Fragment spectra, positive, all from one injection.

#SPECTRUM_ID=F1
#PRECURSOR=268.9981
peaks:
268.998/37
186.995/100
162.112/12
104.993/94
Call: Probably not a sample metabolite as such: salt cluster ion, C6H9O6Na4+. (p = 0.97). RT = 0.4 min

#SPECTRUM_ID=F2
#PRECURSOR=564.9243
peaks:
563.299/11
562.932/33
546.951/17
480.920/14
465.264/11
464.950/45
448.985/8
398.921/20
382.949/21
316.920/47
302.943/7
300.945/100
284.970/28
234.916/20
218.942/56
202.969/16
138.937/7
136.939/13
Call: Reads as inorganic or metal-containing ion. (p = 0.80). RT = 0.5 min

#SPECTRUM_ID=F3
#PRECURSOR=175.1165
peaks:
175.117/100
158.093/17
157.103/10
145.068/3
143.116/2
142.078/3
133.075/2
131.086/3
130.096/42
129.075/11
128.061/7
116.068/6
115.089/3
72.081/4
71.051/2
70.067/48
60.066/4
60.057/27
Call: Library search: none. No formula scored well. Neutral losses: C2H6O to 129.075. By mass alone: 130.096 C5H12N3O+. RT = 0.5 min

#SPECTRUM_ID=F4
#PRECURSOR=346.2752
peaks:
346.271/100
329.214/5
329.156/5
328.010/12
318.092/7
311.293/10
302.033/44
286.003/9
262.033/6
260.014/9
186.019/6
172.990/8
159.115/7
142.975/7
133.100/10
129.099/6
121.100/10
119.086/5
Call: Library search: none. No formula scored well. By mass alone: 119.086 C9H11+. RT = 1.6 min

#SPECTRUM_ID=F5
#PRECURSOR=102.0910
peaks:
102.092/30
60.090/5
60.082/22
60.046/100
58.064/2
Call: Tentative composition C5H12NO+. Some main peaks are unassigned, so the spectrum may be mixed. RT = 1.6 min

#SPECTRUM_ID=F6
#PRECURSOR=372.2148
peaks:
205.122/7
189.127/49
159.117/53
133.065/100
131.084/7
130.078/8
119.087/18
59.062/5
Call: Ion C22H30NO4+, likely [M+NH4]+ of C22H26O4; structure open. (p = 0.80). RT = 1.6 min.
Peak assignments: 131.084 = C10H11+ | 133.065 = C9H9O+ | 159.117 = C12H15+ | 189.127 = C13H17O+ (loss of C9H13NO3) | 205.122 = C13H17O2+ (loss of C9H13NO2)

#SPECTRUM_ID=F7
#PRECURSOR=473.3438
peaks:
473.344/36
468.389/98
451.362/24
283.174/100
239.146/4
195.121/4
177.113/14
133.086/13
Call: Tentatively Hexaethylene glycol monododecyl ether, CCCCCCCCCCCCOCCOCCOCCOCCOCCOCCO or a related isomer (C24H50O7, [M+Na]+). (p = 0.56). RT = 1.6 min.
Possible structures for C24H50O7 [M+Na]+ (probability): Hexaethylene glycol monododecyl ether, CCCCCCCCCCCCOCCOCCOCCOCCOCCOCCO: 0.56 | something else: 0.44
Peak assignments: 283.174 = C12H27O7+ (loss of C12H23Na) | 473.344 = C24H50NaO7+ precursor

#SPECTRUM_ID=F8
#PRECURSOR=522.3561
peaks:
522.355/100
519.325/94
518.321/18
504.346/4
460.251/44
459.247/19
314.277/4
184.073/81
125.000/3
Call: The ion is C26H53NO7P+. RT = 1.7 min

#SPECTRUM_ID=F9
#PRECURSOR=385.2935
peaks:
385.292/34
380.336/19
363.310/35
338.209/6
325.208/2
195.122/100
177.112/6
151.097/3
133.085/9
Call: Likely 3,6,9,12-Tetraoxatetracosan-1-ol, CCCCCCCCCCCCOCCOCCOCCOCCO or a close isomer (C20H42O5, [M+Na]+). Likely class: Organooxygen compounds. (p = 0.79). RT = 1.8 min.
Possible structures for C20H42O5 [M+Na]+ (probability): 3,6,9,12-Tetraoxatetracosan-1-ol, CCCCCCCCCCCCOCCOCCOCCOCCO: 0.79 | something else: 0.21
Peak assignments: 195.122 = C8H19O5+ (loss of C12H23Na) | 385.292 = C20H42NaO5+ precursor

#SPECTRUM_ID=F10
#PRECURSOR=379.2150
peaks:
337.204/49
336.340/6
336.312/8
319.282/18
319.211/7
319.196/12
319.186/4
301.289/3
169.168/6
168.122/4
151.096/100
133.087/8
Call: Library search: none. Tentative formulas, best first: C18H35O6S+ 0.08. Neutral losses: C2H2O to 337.204, C2H4O2 to 319.196. RT = 1.9 min

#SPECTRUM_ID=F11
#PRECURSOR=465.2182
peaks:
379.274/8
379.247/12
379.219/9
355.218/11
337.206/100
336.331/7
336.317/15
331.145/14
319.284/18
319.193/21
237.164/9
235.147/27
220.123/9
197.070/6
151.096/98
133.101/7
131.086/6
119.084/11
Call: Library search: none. No formula scored well. By mass alone: 133.101 C10H13+, 131.086 C10H11+. RT = 1.9 min

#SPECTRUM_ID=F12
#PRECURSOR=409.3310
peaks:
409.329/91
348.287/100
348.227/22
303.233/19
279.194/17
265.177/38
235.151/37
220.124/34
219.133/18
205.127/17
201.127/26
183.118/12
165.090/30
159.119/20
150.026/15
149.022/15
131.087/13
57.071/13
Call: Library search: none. No formula scored well. By mass alone: 57.071 C4H9+. RT = 2.0 min

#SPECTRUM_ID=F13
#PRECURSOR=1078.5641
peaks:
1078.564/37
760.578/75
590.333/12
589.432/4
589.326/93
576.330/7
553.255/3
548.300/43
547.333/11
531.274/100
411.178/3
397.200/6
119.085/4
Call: Tentative composition C66H80NO12+. Another ion of the same compound would help confirm this. Some main peaks are unassigned, so the spectrum may be mixed. RT = 2.3 min

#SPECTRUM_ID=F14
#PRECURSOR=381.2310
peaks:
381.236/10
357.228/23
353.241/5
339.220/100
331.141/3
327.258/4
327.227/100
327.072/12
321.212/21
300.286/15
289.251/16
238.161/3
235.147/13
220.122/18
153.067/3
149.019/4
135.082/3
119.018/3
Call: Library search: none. No formula scored well. Neutral losses: C2H2O to 339.220, C2H4O2 to 321.212. RT = 2.4 min

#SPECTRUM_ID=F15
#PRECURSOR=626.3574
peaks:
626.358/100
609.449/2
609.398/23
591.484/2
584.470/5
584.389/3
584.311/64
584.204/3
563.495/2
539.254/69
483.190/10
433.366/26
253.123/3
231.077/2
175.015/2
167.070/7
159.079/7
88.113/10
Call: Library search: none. No formula scored well. Neutral losses: C3H6 to 584.311. By mass alone: 88.113 C5H14N+. RT = 3.0 min

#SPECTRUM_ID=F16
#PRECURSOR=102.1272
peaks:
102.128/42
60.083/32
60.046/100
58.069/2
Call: Tentative composition C6H16N+. Some main peaks are unassigned, so the spectrum may be mixed. RT = 3.0 min

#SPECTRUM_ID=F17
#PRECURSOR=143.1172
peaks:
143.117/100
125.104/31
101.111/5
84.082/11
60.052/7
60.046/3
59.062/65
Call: Tentative composition C7H15N2O+. This spectrum alone may not be enough to confirm it. RT = 3.1 min

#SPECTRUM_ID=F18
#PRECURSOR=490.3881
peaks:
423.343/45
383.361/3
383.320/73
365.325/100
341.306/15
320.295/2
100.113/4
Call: Tentative composition C30H52NO4+. (p = 0.70). RT = 3.7 min.
Peak assignments: 341.306 = C21H41O3+ (loss of C9H11NO) | 383.320 = C26H41NO+• | 423.343 = C26H47O4+ (loss of C4H5N)

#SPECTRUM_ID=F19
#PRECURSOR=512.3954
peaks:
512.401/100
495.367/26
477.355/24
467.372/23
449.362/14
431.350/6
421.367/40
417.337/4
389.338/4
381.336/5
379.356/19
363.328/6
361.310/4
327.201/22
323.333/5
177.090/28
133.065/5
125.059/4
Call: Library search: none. Tentative formulas, best first: C29H54NO6+ 0.78. If right, neutral C29H50O6, [M+NH4]+. If C29H54NO6+: fragment formulas: 495.367 C29H51O6+, 477.355 C29H49O5+, 467.372 C28H51O5+, 449.362 C28H49O4+, 431.350 C28H47O3+, 421.367 C27H49O3+, 417.337 C27H45O3+, 381.336 C24H45O3+, 379.356 C25H47O2+, 361.310 C24H41O2+, 177.090 C11H13O2+, 133.065 C9H9O+, 125.059 C7H9O2+. Neutral losses: NH3 to 495.367, CH3NO to 467.372. RT = 3.9 min

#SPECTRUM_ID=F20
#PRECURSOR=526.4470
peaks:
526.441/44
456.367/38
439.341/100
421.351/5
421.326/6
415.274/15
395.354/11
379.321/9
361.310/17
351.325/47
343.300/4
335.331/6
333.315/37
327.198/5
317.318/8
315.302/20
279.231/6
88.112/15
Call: Tentative composition C31H60NO5+. (p = 0.53). RT = 4.1 min.
Peak assignments: 88.112 = C5H14N+ | 279.231 = C18H31O2+ | 317.318 = C23H41+ | 333.315 = C23H41O+ (loss of C8H19NO4) | 335.331 = C23H43O+ (loss of C8H17NO4) | 351.325 = C23H43O2+ (loss of C8H17NO3) | 379.321 = C24H43O3+ (loss of C7H17NO2) | 439.341 = C26H47O5+ (loss of C5H13N) | 456.367 = C26H50NO5+ (loss of C5H10) | 526.441 = C31H60NO5+ precursor

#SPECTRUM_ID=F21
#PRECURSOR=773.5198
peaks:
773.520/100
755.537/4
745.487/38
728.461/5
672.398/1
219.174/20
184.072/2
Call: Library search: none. No formula scored well. Neutral losses: C2H4 to 745.487, C2H7N to 728.461. RT = 4.2 min

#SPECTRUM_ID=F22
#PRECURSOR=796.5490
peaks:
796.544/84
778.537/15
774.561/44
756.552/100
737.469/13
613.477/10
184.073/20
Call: Tentatively the lipid PC 34:2;O (C42H80NO9P, [M+Na]+). Another ion of the same compound would help confirm this. (p = 0.61). RT = 4.5 min.
Peak assignments: 737.469 = C39H71NaO9P+ (loss of C3H9N) | 778.537 = C42H78NNaO8P+ (loss of H2O) | 796.544 = C42H80NNaO9P+ precursor

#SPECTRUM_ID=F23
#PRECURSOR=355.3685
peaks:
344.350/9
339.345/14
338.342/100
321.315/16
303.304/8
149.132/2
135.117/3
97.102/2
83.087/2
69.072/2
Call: Tentative composition C22H47N2O+. (p = 0.81). RT = 4.6 min.
Peak assignments: 338.342 = C22H44NO+ (loss of NH3)

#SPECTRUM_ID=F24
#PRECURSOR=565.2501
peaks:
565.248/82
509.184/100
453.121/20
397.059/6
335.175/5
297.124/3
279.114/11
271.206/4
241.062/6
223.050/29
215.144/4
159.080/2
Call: Tentative composition C29H43O7P2+. (p = 0.58). RT = 4.8 min.
Peak assignments: 241.062 = C11H14O4P+ | 397.059 = C17H19O7P2+ (loss of C12H24) | 453.121 = C21H27O7P2+ (loss of C8H16) | 509.184 = C25H35O7P2+ (loss of C4H8) | 565.248 = C29H43O7P2+ precursor

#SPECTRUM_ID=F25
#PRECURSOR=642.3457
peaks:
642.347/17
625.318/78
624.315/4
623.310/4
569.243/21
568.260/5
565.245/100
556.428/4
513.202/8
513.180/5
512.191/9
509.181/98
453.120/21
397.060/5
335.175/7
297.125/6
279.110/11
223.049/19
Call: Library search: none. No formula scored well. Neutral losses: NH3 to 625.318. RT = 4.8 min

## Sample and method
Source: Homo sapiens
Material: plasma
Data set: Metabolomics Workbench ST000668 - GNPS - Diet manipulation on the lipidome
